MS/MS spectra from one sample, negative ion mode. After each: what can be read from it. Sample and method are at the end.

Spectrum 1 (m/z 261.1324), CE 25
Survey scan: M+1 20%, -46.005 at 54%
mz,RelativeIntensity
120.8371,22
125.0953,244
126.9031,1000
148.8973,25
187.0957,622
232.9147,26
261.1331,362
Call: Ion formula probably C12H21O6-. This scan alone may not settle the call. Retention 17.5 min.

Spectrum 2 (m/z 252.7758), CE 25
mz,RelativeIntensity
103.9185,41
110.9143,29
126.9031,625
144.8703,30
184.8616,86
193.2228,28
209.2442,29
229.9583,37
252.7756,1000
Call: Likely inorganic or metal-containing ion. Retention 17.5 min.

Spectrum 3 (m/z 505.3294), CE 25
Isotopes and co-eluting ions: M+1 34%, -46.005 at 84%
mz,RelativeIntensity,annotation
164.9258,175,
174.9545,88,
197.7988,71,
227.1841,148,
227.2061,87,
283.8021,72,
459.1285,185,
459.3235,1000,C32H43O2- (loss of CH2O2)
Call: Ion formula probably C33H45O4-. This scan alone may not settle the call. Retention 17.5 min.

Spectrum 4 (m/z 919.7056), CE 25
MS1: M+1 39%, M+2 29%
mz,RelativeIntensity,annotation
144.8907,166,
355.1234,139,
563.4601,135,C30H63N2O7-
721.7755,146,
741.6008,1000,
873.6970,344,C49H98N2O8P- (loss of CH2O2)
916.7655,140,
Call: Ion formula probably C50H100N2O10P-. This ion alone may not settle the call. Retention 17.5 min.

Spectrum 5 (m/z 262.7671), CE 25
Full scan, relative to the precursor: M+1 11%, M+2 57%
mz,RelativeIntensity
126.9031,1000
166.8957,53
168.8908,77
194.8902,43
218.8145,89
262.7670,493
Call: Likely inorganic or metal-containing ion. Retention 17.5 min.

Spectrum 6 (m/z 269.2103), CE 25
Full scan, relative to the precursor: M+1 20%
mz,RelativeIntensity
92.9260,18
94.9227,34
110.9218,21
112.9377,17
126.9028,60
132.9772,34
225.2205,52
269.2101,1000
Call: Ion formula probably C16H29O3-. This scan alone may not settle the call. Retention 17.5 min.

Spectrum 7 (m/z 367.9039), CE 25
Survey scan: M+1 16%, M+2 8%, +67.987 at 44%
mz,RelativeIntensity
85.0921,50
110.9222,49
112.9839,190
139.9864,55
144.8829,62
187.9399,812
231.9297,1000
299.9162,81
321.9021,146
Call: Likely inorganic or metal-containing ion. Retention 17.5 min.

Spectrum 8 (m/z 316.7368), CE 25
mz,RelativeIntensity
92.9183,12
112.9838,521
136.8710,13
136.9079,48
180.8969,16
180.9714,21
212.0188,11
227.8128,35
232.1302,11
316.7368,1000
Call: Likely inorganic or metal-containing ion. The spectrum may be mixed. Retention 17.5 min.

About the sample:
Sample origin: Mus musculus
Instrument: Thermo Q Exactive Plus Orbitrap
Time: 16 weeks
Material: liver
Method: negative mode, reversed phase C18
Genotype: LBP overexpression knock-in (LBP KI/KI)
Treatment: normal diet
Sample: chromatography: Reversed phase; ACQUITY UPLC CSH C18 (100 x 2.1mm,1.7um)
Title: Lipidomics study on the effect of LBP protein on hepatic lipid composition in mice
